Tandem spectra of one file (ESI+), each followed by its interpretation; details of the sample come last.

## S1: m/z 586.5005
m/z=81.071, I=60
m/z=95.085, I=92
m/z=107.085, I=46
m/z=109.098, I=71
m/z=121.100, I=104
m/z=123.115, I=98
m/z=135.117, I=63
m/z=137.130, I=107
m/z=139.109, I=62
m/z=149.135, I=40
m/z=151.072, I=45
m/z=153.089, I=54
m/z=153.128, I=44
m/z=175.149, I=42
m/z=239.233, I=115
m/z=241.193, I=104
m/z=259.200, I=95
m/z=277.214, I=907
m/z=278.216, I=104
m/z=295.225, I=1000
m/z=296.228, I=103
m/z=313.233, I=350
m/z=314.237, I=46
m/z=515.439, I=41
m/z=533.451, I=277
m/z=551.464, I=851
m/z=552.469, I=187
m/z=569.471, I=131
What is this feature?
Tentative composition C34H68NO6+. RT 15.2 min.
Peak assignments: 569.471 = C34H65O6+ (NH3 lost) | 551.464 = C34H63O5+ (H2O + NH3 lost) | 533.451 = C34H61O4+ (2 H2O + NH3 lost) | 295.225 = C18H31O3+ | 277.214 = C18H29O2+ | 241.193 = C18H25+ | 135.117 = C10H15+ | 123.115 = C9H15+ | 107.085 = C8H11+ | 95.085 = C7H11+

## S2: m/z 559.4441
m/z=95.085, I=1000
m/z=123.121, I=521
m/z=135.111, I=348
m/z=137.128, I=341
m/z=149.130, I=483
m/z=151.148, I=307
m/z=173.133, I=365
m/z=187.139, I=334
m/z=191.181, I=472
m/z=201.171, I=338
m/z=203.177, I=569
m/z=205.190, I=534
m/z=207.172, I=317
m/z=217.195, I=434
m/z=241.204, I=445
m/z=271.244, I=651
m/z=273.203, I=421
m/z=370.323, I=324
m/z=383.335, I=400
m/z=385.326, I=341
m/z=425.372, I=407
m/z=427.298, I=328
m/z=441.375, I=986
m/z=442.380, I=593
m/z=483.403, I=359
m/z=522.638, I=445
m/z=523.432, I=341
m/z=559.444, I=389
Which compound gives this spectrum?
Tentative composition C34H59N2O4+. RT 15.2 min.

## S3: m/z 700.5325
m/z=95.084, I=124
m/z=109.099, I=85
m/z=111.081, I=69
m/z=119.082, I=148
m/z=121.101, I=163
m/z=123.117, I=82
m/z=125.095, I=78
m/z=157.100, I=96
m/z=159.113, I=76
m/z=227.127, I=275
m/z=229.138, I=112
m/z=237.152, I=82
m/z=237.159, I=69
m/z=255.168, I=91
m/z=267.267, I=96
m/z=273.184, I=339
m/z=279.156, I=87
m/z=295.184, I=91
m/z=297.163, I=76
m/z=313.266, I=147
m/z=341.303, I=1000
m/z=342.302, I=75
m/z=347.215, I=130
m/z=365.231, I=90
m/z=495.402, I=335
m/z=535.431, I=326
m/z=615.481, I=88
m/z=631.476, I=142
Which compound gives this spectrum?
By mass alone: 157.100 C12H13+, 125.095 C8H13O+, 95.084 C7H11+. RT 15.2 min.

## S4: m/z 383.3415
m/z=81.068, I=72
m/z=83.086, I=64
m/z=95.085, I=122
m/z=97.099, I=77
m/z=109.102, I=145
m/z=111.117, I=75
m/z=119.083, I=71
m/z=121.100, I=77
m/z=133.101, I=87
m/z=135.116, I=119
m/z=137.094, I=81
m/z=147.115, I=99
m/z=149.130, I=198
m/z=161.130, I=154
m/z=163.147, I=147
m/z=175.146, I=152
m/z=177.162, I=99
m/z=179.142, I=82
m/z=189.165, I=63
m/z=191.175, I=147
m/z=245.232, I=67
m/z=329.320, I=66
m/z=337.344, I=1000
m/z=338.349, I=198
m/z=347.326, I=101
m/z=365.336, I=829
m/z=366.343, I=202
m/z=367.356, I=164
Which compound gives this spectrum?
By mass alone: 163.147 C12H19+, 135.116 C10H15+, 95.085 C7H11+. RT 15.2 min.

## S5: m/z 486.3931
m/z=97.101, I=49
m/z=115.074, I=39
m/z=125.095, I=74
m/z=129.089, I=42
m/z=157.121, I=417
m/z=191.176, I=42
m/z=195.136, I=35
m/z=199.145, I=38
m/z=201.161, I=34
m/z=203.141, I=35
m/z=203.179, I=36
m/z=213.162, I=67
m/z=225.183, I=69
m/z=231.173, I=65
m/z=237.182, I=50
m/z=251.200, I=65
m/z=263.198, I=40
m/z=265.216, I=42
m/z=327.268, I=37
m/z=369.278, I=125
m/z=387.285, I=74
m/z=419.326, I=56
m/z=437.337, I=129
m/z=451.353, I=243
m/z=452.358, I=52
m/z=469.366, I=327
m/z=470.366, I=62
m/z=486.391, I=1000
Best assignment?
Neutral losses: NH3 to 469.366. Formula candidates: C31H52NO3+ (score 0.66, explains 73%). If C31H52NO3+: peaks explained: 469.366 C31H49O3+, 451.353 C31H47O2+, 437.337 C30H45O2+, 419.326 C30H43O+, 369.278 C25H37O2+, 263.198 C17H27O2+, 251.200 C16H27O2+, 231.173 C16H23O+, 225.183 C14H25O2+, 213.162 C16H21+, 203.179 C15H23+, 203.141 C14H19O+, 195.136 C12H19O2+, 157.121 C9H17O2+, 129.089 C7H13O2+, 125.095 C8H13O+, 115.074 C6H11O2+, 97.101 C7H13+. RT 15.2 min.

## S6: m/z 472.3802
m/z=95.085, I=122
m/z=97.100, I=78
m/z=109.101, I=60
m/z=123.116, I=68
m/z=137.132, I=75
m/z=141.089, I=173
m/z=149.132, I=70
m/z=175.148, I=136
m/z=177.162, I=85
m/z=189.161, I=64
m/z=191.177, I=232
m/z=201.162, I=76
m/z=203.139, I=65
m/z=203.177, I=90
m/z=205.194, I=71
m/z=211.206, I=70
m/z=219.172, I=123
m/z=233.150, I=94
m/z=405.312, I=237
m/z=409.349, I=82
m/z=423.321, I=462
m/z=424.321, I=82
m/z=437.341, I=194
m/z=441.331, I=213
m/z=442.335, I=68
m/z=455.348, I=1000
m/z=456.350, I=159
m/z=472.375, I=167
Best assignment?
By mass alone: 137.132 C10H17+, 123.116 C9H15+, 109.101 C8H13+, 97.100 C7H13+, 95.085 C7H11+. RT 15.2 min.

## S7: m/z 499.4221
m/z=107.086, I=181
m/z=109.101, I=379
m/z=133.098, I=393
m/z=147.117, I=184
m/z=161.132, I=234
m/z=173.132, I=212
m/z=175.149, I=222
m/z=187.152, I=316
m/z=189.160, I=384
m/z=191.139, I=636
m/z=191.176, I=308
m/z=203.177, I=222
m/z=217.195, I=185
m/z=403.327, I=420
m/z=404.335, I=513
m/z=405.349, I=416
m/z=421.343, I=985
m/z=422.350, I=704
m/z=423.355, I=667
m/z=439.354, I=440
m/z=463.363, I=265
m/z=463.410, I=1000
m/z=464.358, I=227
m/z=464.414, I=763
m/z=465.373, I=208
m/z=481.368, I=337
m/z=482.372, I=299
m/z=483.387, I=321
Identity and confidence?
Tentative composition C32H55N2O2+. Another ion of the same compound would help confirm this. RT 15.2 min.

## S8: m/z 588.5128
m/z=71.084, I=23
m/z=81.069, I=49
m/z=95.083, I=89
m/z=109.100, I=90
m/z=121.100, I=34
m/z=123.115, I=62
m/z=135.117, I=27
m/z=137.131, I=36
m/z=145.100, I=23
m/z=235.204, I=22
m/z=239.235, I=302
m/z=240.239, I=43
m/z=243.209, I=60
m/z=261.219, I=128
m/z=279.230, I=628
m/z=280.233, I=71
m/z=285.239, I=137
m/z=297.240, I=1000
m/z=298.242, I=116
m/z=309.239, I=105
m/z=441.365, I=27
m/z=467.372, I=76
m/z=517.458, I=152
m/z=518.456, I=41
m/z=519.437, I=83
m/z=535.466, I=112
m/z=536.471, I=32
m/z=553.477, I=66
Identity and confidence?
By mass alone: 123.115 C9H15+, 109.100 C8H13+. RT 15.2 min.

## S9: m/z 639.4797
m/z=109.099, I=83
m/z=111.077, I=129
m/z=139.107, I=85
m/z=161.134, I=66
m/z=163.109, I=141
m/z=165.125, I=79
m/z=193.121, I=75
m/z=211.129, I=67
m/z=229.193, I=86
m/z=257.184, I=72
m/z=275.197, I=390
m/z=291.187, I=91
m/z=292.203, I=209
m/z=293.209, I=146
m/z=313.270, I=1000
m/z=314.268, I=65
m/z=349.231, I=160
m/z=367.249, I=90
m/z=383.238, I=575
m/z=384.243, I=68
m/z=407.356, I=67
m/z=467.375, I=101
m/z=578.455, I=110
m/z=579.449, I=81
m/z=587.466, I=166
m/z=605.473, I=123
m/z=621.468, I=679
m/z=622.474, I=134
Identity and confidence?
Tentative composition C37H67O8+. This scan alone may not settle the call. Much of the strong signal is not assigned to this ion. RT 15.3 min.

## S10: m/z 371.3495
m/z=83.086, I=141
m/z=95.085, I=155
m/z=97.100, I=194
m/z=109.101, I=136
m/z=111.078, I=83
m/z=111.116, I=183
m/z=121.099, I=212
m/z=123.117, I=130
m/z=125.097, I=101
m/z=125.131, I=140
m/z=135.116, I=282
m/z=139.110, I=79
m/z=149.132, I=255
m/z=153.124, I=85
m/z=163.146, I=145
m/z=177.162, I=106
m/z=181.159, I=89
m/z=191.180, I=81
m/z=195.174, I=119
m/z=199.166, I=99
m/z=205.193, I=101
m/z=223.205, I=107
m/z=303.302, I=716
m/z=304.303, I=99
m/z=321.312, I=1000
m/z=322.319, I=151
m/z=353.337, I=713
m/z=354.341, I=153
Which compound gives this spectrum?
[M+H]+ of C23H46O3; a weak lead is methyl 13-hydroxydocosanoate, CCCCCCCCCC(O)CCCCCCCCCCCC(=O)OC or something close to it. RT 15.3 min.
Peak assignments: 353.337 = C23H45O2+ (H2O lost) | 321.312 = C22H41O+ (CH6O2 lost) | 303.302 = C22H39+ (CH8O3 lost) | 195.174 = C13H23O+ (C10H24O2 lost) | 177.162 = C13H21+ (C10H26O3 lost) | 163.146 = C12H19+ | 139.110 = C9H15O+ | 135.116 = C10H15+ | 125.131 = C9H17+ | 123.117 = C9H15+ | 111.116 = C8H15+ | 109.101 = C8H13+ | 97.100 = C7H13+ | 95.085 = C7H11+ | 83.086 = C6H11+
Ranked candidates for C23H46O3 [M+H]+: Methyl 22-hydroxydocosanoate, COC(=O)CCCCCCCCCCCCCCCCCCCCCO (0.10) | methyl 12-hydroxydocosanoate, CCCCCCCCCCC(O)CCCCCCCCCCC(=O)OC (0.06) | methyl 17-hydroxydocosanoate, CCCCCC(O)CCCCCCCCCCCCCCCC(=O)OC (0.05) | methyl 11-hydroxydocosanoate, CCCCCCCCCCCC(O)CCCCCCCCCC(=O)OC (0.04) | methyl 13-hydroxydocosanoate, CCCCCCCCCC(O)CCCCCCCCCCCC(=O)OC (0.03) | none of these (0.72)

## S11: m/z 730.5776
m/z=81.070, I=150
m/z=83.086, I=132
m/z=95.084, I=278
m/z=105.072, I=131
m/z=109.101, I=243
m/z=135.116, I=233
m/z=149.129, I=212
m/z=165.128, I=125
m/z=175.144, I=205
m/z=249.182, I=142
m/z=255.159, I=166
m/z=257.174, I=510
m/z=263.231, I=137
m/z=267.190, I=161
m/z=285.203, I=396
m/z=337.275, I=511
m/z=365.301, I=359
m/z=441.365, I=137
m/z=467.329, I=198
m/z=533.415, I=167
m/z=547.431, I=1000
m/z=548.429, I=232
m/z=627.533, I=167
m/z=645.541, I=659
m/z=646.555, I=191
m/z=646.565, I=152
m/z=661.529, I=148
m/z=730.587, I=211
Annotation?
By mass alone: 135.116 C10H15+, 109.101 C8H13+, 83.086 C6H11+, 81.070 C6H9+. RT 15.3 min.

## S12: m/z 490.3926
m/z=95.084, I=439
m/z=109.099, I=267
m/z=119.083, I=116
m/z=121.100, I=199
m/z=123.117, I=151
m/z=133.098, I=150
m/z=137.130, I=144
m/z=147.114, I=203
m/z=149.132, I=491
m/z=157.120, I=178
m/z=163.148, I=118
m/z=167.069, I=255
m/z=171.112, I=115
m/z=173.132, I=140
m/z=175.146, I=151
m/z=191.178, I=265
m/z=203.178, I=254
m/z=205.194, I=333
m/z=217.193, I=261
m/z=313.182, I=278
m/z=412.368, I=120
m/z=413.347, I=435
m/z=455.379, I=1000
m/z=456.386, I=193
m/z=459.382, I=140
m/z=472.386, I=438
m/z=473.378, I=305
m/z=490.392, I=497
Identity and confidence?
By mass alone: 173.132 C13H17+, 95.084 C7H11+. RT 15.3 min.

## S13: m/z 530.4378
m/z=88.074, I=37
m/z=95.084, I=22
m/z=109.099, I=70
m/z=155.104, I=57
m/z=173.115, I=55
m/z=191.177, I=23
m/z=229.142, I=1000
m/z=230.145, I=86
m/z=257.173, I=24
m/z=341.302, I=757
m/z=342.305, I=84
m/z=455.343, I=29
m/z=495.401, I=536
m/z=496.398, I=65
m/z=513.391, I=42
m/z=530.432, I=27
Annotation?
Tentative composition C30H60NO6+. RT 15.3 min.
Peak assignments: 530.432 = C30H60NO6+ (precursor) | 496.398 = C29H54NO5+ (CH6O lost) | 495.401 = C30H55O5+ (H2O + NH3 lost) | 341.302 = C21H41O3+ (C9H19NO3 lost) | 229.142 = C12H21O4+ | 173.115 = C9H17O3+

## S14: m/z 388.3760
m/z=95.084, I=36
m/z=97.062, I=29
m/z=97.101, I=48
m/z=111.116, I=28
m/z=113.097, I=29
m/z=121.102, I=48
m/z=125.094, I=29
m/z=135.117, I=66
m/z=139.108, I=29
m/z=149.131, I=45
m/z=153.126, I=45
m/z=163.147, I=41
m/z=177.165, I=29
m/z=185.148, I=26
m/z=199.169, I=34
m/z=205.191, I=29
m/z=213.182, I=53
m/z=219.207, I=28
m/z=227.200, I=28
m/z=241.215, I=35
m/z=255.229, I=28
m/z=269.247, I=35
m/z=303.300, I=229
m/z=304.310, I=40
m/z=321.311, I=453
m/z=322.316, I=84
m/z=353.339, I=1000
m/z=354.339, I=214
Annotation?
Tentative composition C23H50NO3+. RT 15.3 min.
Peak assignments: 353.339 = C23H45O2+ (H2O + NH3 lost) | 163.147 = C12H19+ | 153.126 = C10H17O+ | 97.101 = C7H13+
Ranked candidates for C23H46O3 [M+NH4]+: Methyl 22-hydroxydocosanoate, COC(=O)CCCCCCCCCCCCCCCCCCCCCO (0.13) | methyl 13-hydroxydocosanoate, CCCCCCCCCC(O)CCCCCCCCCCCC(=O)OC (0.09) | 3-hydroxytricosanoic acid, CCCCCCCCCCCCCCCCCCCCC(O)CC(=O)O (0.06) | 2-hydroxynonadecyl butanoate, CCCCCCCCCCCCCCCCCC(O)COC(=O)CCC (0.04) | none of these (0.68)

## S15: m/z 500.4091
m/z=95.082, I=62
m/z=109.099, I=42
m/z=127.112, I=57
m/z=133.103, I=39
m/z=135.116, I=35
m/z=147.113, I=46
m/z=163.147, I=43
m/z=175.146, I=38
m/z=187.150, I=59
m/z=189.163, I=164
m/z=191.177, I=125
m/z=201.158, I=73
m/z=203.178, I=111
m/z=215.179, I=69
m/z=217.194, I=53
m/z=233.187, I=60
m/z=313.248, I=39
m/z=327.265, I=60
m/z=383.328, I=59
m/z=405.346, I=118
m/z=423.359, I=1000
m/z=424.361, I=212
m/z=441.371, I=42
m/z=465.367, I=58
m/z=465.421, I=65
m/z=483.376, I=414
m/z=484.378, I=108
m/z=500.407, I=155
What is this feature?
Likely formula C32H50O3 ([M+NH4]+, ion C32H54NO3+). RT 15.3 min.
Peak assignments: 500.407 = C32H54NO3+ (precursor) | 441.371 = C30H49O2+ (C2H5NO lost) | 423.359 = C30H47O+ (C2H7NO2 lost) | 383.328 = C27H43O+ (C5H11NO2 lost) | 327.265 = C23H35O+ (C9H19NO2 lost) | 217.194 = C16H25+ | 203.178 = C15H23+ | 189.163 = C14H21+ | 163.147 = C12H19+

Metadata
Sample origin: Euphorbia abdelkuri
MS platform: maXis
This injection: setting: botanical garden greenhouse; extract: ethyl acetate then acetonitrile; method: LC-MS/MS reverse phase C18, ESI positive, qTOF maXis II; material: whole plant, pooled specimens
Project: Metabolomic profiles of 43 Euphorbia species
